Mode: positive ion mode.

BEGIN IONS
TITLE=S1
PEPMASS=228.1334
60.934 17
61.028 19 C2H5O2+
70.065 100 C4H8N+
84.866 21
95.085 17 C7H11+
115.086 38 C5H11N2O+
161.127 21
175.956 17
207.939 20
END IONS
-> Likely formula C10H17N3O3 ([M+H]+, ion C10H18N3O3+). Likely class: Carboxylic acids and derivatives. A better scan would help confirm this. The spectrum may be mixed. Eluted at 206 s. Energy setting: 35.
Possible structures for C10H17N3O3 [M+H]+ (probability): 0.46 1-[2-(propanoylamino)acetyl]pyrrolidine-2-carboxamide, CCC(=O)NCC(=O)N1CCCC1C(N)=O; 0.54 none of these

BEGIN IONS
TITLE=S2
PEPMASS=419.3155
71.085 64 C5H11+
85.101 29 C6H13+
129.098 16
149.023 100 C8H5O3+
230.884 17
331.851 18
END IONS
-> Likely formula C26H42O4 ([M+H]+, ion C26H43O4+). Likely class: Benzene and substituted derivatives. Eluted at 207 s. Energy setting: 35.
Possible structures for C26H42O4 [M+H]+ (probability): 0.30 Diisononyl phthalate, CC(C)CCCCCCOC(=O)c1ccccc1C(=O)OCCCCCCC(C)C; 0.05 Bis(3,5,5-trimethylhexyl) phthalate, CC(CCOC(=O)c1ccccc1C(=O)OCCC(C)CC(C)(C)C)CC(C)(C)C; 0.03 bis(2,4-dimethylheptyl) benzene-1,2-dicarboxylate, CCCC(C)CC(C)COC(=O)c1ccccc1C(=O)OCC(C)CC(C)CCC; 0.62 none of these

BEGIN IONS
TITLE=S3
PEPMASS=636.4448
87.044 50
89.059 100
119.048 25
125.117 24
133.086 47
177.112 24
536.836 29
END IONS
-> No formula scored well. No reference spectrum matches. The spectrum may be mixed. Eluted at 207 s. Energy setting: 35.

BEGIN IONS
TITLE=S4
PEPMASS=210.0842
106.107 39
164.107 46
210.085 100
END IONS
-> Tentative composition C7H13N3NaO3+. Another ion of the same compound would help confirm this. Eluted at 208 s. Energy setting: 35.

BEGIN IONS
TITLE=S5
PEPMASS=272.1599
86.060 100 C4H8NO+
104.877 7
127.832 7
131.081 68 C5H11N2O2+
251.248 9
END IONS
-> Tentative composition C12H22N3O4+. Eluted at 209 s. Energy setting: 35.

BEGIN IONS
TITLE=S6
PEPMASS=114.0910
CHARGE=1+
55.054 15 C4H7+
68.049 12 C4H6N+
68.948 13
79.054 19 C6H7+
86.060 100 C4H8NO+
114.091 91 precursor
END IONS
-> Tentatively 1-Ethyl-2-pyrrolidinone, CCN1CCCC1=O (C6H11NO, [M+H]+). The spectrum may be mixed. Eluted at 209 s. Energy setting: 35.
Possible structures for C6H11NO [M+H]+ (probability): 0.60 1-Ethyl-2-pyrrolidinone, CCN1CCCC1=O; 0.40 none of these

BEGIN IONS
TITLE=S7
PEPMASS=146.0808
55.940 5
62.929 14
84.080 100 C5H10N+
86.060 17 C4H8NO+
87.057 5
87.063 28
98.980 5
121.966 6
128.070 6 C6H10NO2+
146.081 51 precursor
END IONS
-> Likely formula C6H11NO3 ([M+H]+, ion C6H12NO3+). A better scan would help confirm this. The spectrum may be mixed. Eluted at 210 s. Energy setting: 35.

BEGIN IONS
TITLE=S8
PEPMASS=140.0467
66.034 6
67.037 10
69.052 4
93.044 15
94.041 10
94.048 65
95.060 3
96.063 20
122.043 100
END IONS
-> No formula scored well. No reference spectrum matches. The spectrum may be mixed. Eluted at 210 s. Energy setting: 35.

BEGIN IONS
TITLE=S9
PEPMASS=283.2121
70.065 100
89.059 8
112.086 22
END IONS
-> Tentative formulas, best first: C14H27N4O2+ (66% of fragment height). Under C14H27N4O2+: assigned ions: 112.086 C5H10N3+, 70.065 C4H8N+. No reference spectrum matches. Eluted at 210 s. Energy setting: 35.

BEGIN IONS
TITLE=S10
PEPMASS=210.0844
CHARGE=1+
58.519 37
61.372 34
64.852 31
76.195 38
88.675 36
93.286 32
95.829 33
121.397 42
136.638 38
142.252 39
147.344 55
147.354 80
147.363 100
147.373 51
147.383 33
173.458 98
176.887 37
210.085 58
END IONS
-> Tentative composition C7H13N3NaO3+. Another ion of the same compound would help confirm this. Much of the strong signal is not assigned to this ion. Eluted at 212 s. Energy setting: 35.

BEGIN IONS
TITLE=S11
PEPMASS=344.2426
86.050 9
87.000 7
89.059 100
133.085 67
177.112 16
186.147 10 C10H20NO2+
255.818 9
268.190 10 C15H26NO3+
283.175 10
326.231 12 C18H32NO4+
327.200 50
344.242 24 precursor
END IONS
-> Tentative composition C18H34NO5+. A better scan would help confirm this. The spectrum may be mixed. Eluted at 212 s. Energy setting: 35.

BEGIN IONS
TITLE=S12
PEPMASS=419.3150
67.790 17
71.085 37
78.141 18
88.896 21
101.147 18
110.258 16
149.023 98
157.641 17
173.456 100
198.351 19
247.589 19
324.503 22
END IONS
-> Ion formula C26H43O4+; adduct and structure open. Much of the strong signal is not assigned to this ion. Eluted at 212 s. Energy setting: 35.

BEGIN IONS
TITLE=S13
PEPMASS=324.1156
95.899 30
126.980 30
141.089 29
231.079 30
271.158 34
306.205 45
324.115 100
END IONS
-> Ion formula C12H19N3NaO6+; adduct and structure open. A better scan would help confirm this. Eluted at 213 s. Energy setting: 35.

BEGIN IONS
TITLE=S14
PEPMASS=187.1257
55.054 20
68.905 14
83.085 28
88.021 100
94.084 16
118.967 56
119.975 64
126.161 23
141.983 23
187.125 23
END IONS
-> Tentatively 3-cyclohexyl-1,1-dimethylthiourea, CN(C)C(=S)NC1CCCCC1 or a related isomer (C9H18N2S, [M+H]+). Much of the strong signal is not assigned to this ion. Eluted at 213 s. Energy setting: 35.

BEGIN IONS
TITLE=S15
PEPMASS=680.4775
81.107 12
87.044 11
89.059 31
133.085 15
238.229 12
318.859 10
327.077 14 C18H16O4P+
383.140 41 C22H24O4P+
385.190 12 C23H30O3P+
439.202 56 C26H32O4P+
440.654 11
495.265 100 C30H40O4P+
499.415 13 C36H53N+•
523.182 14
551.329 28
607.390 57 C38H56O4P+
619.305 11
663.452 71 C42H64O4P+
END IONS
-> Likely formula C42H63O4P ([M+NH4]+, ion C42H67NO4P+). Likely class: Organic phosphoric acids and derivatives. Eluted at 214 s. Energy setting: 35.
Possible structures for C42H63O4P [M+NH4]+ (probability): 0.30 Tris(2,4-di-tert-butylphenyl)phosphate, CC(C)(C)c1ccc(OP(=O)(Oc2ccc(C(C)(C)C)cc2C(C)(C)C)Oc2ccc(C(C)(C)C)cc2C(C)(C)C)c(C(C)(C)C)c1; 0.70 none of these

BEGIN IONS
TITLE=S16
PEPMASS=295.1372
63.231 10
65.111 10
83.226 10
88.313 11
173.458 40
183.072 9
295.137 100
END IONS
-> Ion formula C11H20N4NaO4+; adduct and structure open. Another ion of the same compound would help confirm this. The spectrum may be mixed. Eluted at 214 s. Energy setting: 35.

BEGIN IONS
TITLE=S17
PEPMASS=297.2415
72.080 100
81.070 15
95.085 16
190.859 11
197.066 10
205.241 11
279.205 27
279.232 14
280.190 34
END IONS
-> Tentative composition C18H33O3+. A better scan would help confirm this. Much of the strong signal is not assigned to this ion. The spectrum may be mixed. Eluted at 219 s. Energy setting: 35.

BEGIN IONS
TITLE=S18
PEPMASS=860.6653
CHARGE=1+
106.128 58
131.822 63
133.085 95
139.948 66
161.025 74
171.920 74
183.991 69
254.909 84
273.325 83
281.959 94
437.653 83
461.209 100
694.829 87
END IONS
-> Tentative composition C44H94NO14+. A better scan would help confirm this. Much of the strong signal is not assigned to this ion. Eluted at 219 s. Energy setting: 35.

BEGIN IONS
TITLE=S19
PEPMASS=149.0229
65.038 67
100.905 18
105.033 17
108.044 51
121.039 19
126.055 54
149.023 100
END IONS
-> Ion formula C8H5O3+; adduct and structure open. Possibly formed in the source. Eluted at 219 s. Energy setting: 35.

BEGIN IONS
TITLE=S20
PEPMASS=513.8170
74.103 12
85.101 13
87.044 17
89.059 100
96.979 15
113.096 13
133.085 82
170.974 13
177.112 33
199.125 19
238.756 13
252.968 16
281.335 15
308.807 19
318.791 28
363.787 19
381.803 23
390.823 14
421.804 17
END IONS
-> Reads as inorganic or metal-containing ion. A better scan would help confirm this. The spectrum may be mixed. Eluted at 221 s. Energy setting: 35.

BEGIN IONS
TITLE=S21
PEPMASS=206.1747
55.934 7
72.081 8 C4H10N+
73.065 11 C4H9O+
88.021 8
102.091 9 C5H12NO+
116.107 35 C6H14NO+
134.117 14 C6H16NO2+
180.951 5
201.003 5
206.175 100 precursor
END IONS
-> Tentative composition C10H24NO3+. Eluted at 222 s. Energy setting: 35.
Possible structures for C10H23NO3 [M+H]+ (probability): 0.12 4-[4-hydroxybutyl(2-hydroxyethyl)amino]butan-1-ol, OCCCCN(CCO)CCCCO; 0.88 none of these

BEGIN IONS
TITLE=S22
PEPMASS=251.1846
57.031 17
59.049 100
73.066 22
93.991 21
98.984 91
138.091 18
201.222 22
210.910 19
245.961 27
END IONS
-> Tentatively Tetrapropylene glycol, CC(O)COC(C)COC(C)COC(C)CO (C12H26O5, [M+H]+). Much of the strong signal is not assigned to this ion. The spectrum may be mixed. Eluted at 223 s. Energy setting: 35.

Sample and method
Sample origin: Homo sapiens
MS platform: Obitrap ID-X Tribrid
Time: 872 days post-mortem
Material: tibial bone
Clinical group: deceased body donor
Method: HILIC, positive ESI, metabolomics
Decomposition stage: Skeletonised
Dataset: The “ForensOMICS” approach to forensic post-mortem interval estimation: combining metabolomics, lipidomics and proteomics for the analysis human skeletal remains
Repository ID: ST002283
